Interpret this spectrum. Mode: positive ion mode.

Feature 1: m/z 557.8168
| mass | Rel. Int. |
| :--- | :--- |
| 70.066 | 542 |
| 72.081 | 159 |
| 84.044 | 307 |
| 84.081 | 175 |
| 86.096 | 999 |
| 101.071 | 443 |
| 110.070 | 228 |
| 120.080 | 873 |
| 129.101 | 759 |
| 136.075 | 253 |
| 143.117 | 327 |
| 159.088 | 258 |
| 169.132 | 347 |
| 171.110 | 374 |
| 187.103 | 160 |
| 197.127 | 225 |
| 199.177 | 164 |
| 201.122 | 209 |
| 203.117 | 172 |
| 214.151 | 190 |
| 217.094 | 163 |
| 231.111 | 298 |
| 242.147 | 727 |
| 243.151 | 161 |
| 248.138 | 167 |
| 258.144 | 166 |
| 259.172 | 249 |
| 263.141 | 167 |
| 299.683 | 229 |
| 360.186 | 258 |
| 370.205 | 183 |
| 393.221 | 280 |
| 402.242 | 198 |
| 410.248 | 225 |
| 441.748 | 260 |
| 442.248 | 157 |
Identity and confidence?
By mass alone: 101.071 C4H9N2O+, 86.096 C5H12N+, 84.081 C5H10N+, 72.081 C4H10N+, 70.066 C4H8N+. It comes off at 225 s.

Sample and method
Source given for the study: food metagenome
MS platform: maXis
Preparation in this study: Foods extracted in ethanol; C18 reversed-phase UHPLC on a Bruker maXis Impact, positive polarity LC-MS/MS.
Extract: ethanol
Method: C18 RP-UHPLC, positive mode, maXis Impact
Dose: 1x dilution
Material: food
Project: FOOD Project - Plate 1
Keywords: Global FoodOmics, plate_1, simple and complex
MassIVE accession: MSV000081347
